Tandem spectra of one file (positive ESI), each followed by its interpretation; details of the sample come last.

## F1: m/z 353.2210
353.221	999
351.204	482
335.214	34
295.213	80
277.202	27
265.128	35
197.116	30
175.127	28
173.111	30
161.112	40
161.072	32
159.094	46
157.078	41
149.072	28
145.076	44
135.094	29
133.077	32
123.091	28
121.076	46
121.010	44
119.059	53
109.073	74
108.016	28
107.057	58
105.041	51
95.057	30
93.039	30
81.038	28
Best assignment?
Ion formula probably C20H30N2NaO2+. This scan alone may not settle the call. Eluted at 241 s.

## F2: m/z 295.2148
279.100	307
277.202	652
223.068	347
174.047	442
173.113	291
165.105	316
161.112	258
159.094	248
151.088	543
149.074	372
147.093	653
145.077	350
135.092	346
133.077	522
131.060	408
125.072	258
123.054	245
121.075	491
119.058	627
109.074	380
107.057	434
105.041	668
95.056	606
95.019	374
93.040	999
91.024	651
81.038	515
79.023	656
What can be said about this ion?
By mass alone: 135.092 C8H11N2+, 131.060 C8H7N2+. No formula scored well. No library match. Eluted at 242 s.

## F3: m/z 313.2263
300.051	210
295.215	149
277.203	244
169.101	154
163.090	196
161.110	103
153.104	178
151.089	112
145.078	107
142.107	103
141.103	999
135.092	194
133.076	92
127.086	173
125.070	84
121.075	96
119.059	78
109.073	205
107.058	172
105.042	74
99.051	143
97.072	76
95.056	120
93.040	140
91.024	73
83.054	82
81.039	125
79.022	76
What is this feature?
Precursor loses H2O to 295.215. By mass alone: 169.101 C13H13+, 135.092 C8H11N2+, 133.076 C8H9N2+. No formula scored well. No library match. Eluted at 244 s.

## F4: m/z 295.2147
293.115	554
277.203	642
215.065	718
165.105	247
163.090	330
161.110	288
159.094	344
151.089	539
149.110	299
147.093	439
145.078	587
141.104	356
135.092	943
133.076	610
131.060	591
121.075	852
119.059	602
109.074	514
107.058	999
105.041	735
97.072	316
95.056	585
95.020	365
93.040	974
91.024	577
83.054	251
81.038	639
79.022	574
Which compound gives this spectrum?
Precursor loses H2O to 277.203. By mass alone: 133.076 C8H9N2+, 131.060 C8H7N2+. No formula scored well. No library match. Eluted at 245 s.

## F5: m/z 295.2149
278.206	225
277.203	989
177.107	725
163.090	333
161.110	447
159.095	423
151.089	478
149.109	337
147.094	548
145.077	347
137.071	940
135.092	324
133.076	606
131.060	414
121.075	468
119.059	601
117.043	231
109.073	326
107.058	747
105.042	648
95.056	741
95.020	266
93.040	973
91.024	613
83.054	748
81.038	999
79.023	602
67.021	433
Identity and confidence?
Precursor loses H2O to 277.203. By mass alone: 137.071 C7H9N2O+, 135.092 C8H11N2+, 133.076 C8H9N2+, 131.060 C8H7N2+. No formula scored well. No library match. Eluted at 249 s.

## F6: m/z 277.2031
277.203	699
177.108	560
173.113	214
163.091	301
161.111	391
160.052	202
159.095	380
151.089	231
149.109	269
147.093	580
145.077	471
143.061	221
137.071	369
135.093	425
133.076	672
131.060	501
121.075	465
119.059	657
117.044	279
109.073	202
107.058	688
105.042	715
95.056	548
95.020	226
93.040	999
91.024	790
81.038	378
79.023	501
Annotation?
By mass alone: 137.071 C7H9N2O+, 133.076 C8H9N2+, 131.060 C8H7N2+, 117.044 C7H5N2+. No formula scored well. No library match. Eluted at 249 s.

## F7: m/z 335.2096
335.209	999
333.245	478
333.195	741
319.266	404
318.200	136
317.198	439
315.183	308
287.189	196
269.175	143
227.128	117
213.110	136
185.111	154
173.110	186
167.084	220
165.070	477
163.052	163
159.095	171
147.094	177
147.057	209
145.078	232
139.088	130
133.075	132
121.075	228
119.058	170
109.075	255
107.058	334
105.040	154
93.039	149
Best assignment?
Precursor loses H2O to 317.198. By mass alone: 109.075 C6H9N2+. No formula scored well. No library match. Eluted at 250 s.

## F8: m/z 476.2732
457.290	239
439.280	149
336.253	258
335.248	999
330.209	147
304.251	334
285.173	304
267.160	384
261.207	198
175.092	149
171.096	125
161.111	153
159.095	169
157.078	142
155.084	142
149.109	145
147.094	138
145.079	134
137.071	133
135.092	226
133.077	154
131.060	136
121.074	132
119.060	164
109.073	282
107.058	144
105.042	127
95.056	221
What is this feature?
By mass alone: 137.071 C7H9N2O+, 131.060 C8H7N2+, 119.060 C7H7N2+. No formula scored well. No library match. Eluted at 250 s.

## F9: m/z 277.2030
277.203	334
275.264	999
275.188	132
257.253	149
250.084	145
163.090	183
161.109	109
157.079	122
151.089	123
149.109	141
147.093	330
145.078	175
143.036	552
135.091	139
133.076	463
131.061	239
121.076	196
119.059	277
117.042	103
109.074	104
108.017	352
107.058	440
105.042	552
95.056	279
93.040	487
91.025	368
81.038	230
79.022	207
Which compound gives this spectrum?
By mass alone: 135.091 C8H11N2+, 133.076 C8H9N2+, 131.061 C8H7N2+, 121.076 C7H9N2+. No formula scored well. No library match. Eluted at 251 s.

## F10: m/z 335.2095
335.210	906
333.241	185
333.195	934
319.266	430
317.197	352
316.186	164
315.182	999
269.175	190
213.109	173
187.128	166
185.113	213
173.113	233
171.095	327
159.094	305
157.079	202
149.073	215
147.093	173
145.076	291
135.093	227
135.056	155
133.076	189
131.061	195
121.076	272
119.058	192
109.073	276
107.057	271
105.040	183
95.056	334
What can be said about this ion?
Precursor loses H2O to 317.197. By mass alone: 145.076 C9H9N2+, 133.076 C8H9N2+, 121.076 C7H9N2+. No formula scored well. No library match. Eluted at 251 s.

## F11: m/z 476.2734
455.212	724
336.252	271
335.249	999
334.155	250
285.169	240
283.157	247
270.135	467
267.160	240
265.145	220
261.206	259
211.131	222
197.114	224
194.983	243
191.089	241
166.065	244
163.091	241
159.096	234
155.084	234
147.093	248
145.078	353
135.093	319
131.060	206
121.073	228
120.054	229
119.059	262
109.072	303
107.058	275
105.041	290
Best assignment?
By mass alone: 131.060 C8H7N2+. No formula scored well. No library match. Eluted at 253 s.

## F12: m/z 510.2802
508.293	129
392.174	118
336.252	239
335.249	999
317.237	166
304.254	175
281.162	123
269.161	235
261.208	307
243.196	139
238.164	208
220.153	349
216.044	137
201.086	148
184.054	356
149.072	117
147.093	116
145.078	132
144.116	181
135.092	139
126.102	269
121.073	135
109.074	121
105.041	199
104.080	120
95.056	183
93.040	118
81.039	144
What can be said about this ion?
By mass alone: 135.092 C8H11N2+, 126.102 C6H12N3+. No formula scored well. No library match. Eluted at 253 s.

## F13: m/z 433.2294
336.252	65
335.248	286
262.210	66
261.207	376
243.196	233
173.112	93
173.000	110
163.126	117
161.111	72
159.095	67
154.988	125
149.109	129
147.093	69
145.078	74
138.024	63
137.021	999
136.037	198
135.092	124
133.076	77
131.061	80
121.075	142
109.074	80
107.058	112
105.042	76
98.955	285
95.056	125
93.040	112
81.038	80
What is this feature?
By mass alone: 133.076 C8H9N2+, 131.061 C8H7N2+. No formula scored well. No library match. Eluted at 254 s.

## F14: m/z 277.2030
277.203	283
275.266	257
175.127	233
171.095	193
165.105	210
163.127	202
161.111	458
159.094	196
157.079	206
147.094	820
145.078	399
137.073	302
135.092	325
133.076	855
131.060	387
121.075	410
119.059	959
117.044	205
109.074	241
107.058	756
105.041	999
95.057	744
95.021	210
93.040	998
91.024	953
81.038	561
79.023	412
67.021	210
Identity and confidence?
By mass alone: 135.092 C8H11N2+, 133.076 C8H9N2+, 131.060 C8H7N2+. No formula scored well. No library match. Eluted at 254 s.

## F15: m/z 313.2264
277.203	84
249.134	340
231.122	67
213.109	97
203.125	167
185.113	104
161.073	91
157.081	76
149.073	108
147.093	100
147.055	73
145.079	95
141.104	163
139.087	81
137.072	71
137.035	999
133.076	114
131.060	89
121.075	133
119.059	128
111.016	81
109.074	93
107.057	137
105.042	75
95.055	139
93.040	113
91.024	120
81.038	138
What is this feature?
By mass alone: 139.087 C7H11N2O+, 133.076 C8H9N2+, 131.060 C8H7N2+. No formula scored well. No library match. Eluted at 255 s.

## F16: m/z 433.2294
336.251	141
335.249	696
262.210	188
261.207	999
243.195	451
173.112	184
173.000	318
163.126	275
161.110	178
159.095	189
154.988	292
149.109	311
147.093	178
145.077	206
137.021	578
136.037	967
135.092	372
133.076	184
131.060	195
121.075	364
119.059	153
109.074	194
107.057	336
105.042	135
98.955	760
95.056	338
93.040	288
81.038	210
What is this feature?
By mass alone: 133.076 C8H9N2+, 131.060 C8H7N2+, 121.075 C7H9N2+. No formula scored well. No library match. Eluted at 255 s.

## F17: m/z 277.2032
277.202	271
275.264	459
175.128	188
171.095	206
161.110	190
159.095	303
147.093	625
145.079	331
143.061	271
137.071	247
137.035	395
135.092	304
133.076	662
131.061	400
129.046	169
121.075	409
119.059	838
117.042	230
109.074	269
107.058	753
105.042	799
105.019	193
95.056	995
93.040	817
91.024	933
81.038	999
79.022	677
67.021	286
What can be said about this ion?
By mass alone: 137.071 C7H9N2O+, 135.092 C8H11N2+, 133.076 C8H9N2+, 105.019 C3H5O4+. No formula scored well. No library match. Eluted at 255 s.

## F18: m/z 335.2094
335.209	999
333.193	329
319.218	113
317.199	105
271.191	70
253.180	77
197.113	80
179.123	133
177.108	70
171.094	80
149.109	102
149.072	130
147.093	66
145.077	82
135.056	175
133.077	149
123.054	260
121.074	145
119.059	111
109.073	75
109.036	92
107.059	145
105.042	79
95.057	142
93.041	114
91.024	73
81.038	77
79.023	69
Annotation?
Precursor loses H2O to 317.199. No formula scored well. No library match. Eluted at 259 s.

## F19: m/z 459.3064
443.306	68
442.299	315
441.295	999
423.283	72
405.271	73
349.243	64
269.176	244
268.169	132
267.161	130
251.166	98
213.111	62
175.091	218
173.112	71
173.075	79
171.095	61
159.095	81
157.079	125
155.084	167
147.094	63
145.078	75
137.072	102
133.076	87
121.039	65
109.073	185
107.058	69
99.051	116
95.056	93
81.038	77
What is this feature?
Precursor loses H2O to 441.295. By mass alone: 133.076 C8H9N2+. No formula scored well. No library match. Eluted at 260 s.

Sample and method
Organism: Agaricus californicus
MS platform: impact HD
Material: mushroom fruiting body tissue
Extract: methanol
Setting: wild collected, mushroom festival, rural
Study: Mount Pisgah Mushrooms 2019 Samples
